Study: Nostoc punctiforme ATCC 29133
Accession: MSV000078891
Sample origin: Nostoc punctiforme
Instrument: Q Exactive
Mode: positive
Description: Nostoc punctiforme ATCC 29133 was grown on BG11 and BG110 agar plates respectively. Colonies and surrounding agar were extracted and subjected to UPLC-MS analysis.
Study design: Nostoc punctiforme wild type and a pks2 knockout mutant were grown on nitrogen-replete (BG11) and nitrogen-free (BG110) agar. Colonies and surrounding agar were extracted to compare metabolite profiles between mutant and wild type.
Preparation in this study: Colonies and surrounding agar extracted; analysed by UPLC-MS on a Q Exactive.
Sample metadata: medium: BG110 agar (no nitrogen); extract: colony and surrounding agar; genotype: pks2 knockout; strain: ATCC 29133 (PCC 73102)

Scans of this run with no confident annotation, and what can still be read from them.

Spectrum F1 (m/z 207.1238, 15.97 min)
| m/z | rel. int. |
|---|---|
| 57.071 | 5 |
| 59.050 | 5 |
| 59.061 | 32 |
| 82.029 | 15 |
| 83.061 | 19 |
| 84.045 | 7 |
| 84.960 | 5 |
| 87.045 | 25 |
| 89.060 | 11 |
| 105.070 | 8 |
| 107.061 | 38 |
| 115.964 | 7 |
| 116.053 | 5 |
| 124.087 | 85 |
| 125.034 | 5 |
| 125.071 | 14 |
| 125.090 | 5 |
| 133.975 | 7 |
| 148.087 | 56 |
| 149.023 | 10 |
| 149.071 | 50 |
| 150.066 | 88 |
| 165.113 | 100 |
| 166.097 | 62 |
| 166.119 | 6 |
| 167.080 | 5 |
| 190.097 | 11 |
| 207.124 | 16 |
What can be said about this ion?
By mass alone: 125.071 C6H9N2O+, 124.087 C6H10N3+, 107.061 C6H7N2+, 89.060 C4H9O2+, 87.045 C4H7O2+, 84.045 C4H6NO+, 83.061 C4H7N2+, 82.029 C4H4NO+, 59.061 C2H7N2+.

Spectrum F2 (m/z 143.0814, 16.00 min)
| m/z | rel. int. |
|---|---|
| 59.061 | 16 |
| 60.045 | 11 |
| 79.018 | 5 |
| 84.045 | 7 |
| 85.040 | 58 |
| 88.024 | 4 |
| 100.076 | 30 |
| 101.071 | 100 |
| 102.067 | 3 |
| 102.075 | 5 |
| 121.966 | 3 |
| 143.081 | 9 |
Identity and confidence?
By mass alone: 101.071 C4H9N2O+, 100.076 C5H10NO+, 85.040 C3H5N2O+, 84.045 C4H6NO+, 60.045 C2H6NO+, 59.061 C2H7N2+.

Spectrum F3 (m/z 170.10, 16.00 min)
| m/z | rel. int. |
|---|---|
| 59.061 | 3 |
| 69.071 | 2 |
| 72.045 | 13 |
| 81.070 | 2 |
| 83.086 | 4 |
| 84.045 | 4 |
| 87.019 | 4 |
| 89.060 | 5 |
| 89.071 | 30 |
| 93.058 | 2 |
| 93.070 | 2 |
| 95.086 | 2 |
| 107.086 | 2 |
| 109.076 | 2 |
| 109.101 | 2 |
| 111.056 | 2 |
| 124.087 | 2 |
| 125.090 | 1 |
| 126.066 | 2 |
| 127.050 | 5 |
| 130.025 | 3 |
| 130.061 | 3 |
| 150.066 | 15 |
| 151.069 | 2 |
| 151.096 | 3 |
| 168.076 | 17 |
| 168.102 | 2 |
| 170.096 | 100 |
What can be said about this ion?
By mass alone: 109.101 C8H13+, 107.086 C8H11+, 95.086 C7H11+, 93.070 C7H9+, 89.071 C3H9N2O+, 83.086 C6H11+, 81.070 C6H9+, 69.071 C5H9+, 59.061 C2H7N2+.

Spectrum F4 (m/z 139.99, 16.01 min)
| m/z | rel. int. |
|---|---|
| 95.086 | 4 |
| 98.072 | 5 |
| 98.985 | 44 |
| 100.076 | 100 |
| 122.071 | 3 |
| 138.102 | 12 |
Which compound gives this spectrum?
No confident match or formula.

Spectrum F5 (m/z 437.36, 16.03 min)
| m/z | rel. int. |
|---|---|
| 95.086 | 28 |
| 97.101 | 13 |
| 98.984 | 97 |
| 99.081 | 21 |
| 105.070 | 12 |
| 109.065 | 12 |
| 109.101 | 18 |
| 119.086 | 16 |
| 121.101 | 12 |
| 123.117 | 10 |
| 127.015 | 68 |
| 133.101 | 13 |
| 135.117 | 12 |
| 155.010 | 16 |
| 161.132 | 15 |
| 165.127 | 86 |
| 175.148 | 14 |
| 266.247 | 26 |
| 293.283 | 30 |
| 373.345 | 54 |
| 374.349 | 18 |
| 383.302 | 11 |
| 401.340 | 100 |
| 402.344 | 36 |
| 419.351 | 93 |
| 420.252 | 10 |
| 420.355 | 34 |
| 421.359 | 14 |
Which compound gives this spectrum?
By mass alone: 133.101 C10H13+, 123.117 C9H15+, 121.101 C9H13+, 119.086 C9H11+, 109.101 C8H13+, 109.065 C7H9O+, 105.070 C8H9+, 99.081 C6H11O+, 97.101 C7H13+, 95.086 C7H11+.

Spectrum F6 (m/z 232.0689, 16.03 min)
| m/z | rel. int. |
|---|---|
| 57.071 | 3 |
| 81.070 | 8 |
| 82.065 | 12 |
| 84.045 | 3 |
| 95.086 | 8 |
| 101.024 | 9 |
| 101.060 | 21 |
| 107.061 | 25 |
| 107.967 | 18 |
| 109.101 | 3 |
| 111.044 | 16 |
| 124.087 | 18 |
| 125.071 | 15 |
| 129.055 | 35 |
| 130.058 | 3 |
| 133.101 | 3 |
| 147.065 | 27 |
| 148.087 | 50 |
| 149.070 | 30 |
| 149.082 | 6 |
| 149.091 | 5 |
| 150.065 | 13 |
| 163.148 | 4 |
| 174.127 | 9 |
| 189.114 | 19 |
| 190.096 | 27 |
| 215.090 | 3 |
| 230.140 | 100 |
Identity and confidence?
By mass alone: 129.055 C6H9O3+, 125.071 C6H9N2O+, 124.087 C6H10N3+, 111.044 C6H7O2+, 107.061 C6H7N2+, 101.060 C5H9O2+, 101.024 C4H5O3+, 82.065 C5H8N+, 81.070 C6H9+.

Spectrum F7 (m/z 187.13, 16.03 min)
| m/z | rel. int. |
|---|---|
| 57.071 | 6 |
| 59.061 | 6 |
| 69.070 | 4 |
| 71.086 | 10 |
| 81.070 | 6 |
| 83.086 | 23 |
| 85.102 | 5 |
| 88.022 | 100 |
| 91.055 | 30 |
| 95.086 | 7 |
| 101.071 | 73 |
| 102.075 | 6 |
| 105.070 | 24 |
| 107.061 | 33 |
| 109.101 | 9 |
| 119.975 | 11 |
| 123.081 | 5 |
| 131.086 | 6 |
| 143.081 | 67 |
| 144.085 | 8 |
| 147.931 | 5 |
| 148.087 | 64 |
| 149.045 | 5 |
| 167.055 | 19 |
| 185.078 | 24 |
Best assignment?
No annotation.

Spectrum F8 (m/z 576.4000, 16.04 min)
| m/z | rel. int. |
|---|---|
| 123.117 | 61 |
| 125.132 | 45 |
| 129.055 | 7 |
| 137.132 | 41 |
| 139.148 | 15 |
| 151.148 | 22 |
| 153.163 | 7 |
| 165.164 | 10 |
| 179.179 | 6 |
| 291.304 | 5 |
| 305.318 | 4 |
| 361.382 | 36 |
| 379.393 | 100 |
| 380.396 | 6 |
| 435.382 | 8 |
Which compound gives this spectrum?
By mass alone: 165.164 C12H21+, 151.148 C11H19+, 137.132 C10H17+, 129.055 C6H9O3+, 125.132 C9H17+, 123.117 C9H15+.

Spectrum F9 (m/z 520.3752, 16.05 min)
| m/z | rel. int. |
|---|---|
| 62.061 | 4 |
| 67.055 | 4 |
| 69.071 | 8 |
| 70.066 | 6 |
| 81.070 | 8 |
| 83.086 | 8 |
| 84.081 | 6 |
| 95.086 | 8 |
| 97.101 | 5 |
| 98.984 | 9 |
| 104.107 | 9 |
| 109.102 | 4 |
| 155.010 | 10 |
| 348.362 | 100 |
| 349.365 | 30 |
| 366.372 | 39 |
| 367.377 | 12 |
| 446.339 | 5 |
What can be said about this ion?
By mass alone: 104.107 C5H14NO+, 95.086 C7H11+, 84.081 C5H10N+, 83.086 C6H11+, 81.070 C6H9+, 70.066 C4H8N+, 69.071 C5H9+.

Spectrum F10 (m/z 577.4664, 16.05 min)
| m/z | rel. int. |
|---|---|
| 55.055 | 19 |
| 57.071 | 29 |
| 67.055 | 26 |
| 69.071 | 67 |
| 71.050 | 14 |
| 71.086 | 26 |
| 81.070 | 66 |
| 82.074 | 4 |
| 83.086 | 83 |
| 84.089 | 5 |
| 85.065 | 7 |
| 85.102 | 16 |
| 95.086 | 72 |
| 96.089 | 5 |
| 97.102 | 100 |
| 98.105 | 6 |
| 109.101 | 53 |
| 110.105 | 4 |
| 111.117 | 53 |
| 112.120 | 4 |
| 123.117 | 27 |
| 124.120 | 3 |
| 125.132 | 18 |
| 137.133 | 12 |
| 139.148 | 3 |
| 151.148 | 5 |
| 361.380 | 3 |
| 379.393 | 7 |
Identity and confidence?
By mass alone: 137.133 C10H17+, 125.132 C9H17+, 123.117 C9H15+, 111.117 C8H15+, 109.101 C8H13+, 97.102 C7H13+, 95.086 C7H11+, 85.102 C6H13+, 85.065 C5H9O+, 83.086 C6H11+, 81.070 C6H9+, 71.086 C5H11+, 71.050 C4H7O+, 69.071 C5H9+, 67.055 C5H7+, 55.055 C4H7+.

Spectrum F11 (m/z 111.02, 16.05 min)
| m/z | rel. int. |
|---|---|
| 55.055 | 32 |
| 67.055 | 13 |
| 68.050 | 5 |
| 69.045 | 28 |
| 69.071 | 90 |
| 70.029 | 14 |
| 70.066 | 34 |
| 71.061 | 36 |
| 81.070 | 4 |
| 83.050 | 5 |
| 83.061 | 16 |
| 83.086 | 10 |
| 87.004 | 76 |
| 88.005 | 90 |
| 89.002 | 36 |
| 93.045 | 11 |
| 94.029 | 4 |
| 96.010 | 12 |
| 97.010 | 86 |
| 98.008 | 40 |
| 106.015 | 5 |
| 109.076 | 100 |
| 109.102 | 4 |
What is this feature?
No confident match or formula.

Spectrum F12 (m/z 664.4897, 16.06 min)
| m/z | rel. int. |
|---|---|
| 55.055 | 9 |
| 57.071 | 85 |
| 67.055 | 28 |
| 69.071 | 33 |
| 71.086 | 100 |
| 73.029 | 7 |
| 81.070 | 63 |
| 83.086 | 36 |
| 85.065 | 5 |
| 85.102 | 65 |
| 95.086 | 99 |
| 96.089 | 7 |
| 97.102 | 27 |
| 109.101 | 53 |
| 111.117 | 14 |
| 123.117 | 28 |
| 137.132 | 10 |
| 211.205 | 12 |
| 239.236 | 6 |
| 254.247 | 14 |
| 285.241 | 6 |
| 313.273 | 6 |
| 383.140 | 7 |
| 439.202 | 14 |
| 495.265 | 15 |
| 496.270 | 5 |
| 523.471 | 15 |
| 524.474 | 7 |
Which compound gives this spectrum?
By mass alone: 137.132 C10H17+, 123.117 C9H15+, 111.117 C8H15+, 109.101 C8H13+, 97.102 C7H13+, 95.086 C7H11+, 85.102 C6H13+, 83.086 C6H11+, 81.070 C6H9+, 73.029 C3H5O2+, 71.086 C5H11+, 69.071 C5H9+, 67.055 C5H7+.

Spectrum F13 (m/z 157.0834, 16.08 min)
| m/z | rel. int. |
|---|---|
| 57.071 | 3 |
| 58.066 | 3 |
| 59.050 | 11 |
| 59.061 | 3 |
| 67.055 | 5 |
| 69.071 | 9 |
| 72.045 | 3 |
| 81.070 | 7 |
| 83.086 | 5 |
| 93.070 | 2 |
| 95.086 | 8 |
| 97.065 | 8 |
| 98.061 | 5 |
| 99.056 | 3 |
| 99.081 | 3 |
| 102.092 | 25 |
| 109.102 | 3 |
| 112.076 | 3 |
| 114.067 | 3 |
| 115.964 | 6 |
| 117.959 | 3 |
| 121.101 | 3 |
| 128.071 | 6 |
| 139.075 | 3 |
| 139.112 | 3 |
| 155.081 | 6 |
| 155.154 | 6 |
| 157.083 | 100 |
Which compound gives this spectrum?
By mass alone: 128.071 C6H10NO2+, 114.067 C4H8N3O+, 112.076 C6H10NO+, 99.056 C4H7N2O+, 98.061 C5H8NO+, 57.071 C4H9+.

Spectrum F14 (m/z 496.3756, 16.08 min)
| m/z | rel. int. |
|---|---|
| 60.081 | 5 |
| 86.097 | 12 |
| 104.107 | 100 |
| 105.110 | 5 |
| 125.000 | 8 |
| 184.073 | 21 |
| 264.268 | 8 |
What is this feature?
By mass alone: 104.107 C5H14NO+, 86.097 C5H12N+, 60.081 C3H10N+. Often a marker: 104.107 (choline); isomers are possible. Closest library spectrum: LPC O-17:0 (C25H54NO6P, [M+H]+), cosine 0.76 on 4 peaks; too weak to name it.

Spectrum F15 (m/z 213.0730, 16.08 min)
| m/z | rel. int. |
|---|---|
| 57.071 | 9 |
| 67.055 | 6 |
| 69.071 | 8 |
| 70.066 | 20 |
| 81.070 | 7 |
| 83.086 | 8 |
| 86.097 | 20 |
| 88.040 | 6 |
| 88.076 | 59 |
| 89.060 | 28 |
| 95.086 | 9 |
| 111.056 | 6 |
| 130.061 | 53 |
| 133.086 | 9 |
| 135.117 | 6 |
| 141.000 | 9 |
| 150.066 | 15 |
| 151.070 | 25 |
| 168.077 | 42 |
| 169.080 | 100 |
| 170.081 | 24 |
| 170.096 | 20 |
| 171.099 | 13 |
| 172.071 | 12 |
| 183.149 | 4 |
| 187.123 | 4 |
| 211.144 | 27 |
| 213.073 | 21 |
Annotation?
By mass alone: 168.077 C7H10N3O2+, 150.066 C7H8N3O+, 133.086 C6H13O3+, 111.056 C5H7N2O+, 89.060 C4H9O2+, 83.086 C6H11+, 81.070 C6H9+, 69.071 C5H9+, 67.055 C5H7+. Often a marker: 89.060 (polyethylene glycol unit); isomers are possible.
